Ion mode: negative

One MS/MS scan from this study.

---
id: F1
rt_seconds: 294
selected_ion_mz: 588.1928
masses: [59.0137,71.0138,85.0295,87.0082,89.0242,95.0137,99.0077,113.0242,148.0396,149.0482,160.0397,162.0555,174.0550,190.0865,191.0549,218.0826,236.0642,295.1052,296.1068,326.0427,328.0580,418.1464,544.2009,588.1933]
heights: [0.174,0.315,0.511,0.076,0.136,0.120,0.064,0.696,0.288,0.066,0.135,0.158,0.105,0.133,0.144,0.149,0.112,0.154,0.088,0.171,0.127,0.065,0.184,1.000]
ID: Fragments with one fitting formula: 113.0242 C5H5O3-, 95.0137 C5H3O2-, 89.0242 C3H5O3-, 87.0082 C3H3O3-, 85.0295 C4H5O2-, 71.0138 C3H3O2-, 59.0137 C2H3O2-. Often a marker: 113.0242 (hexuronic acid or hexose fragment), 89.0242 (lactate); isomers are possible.
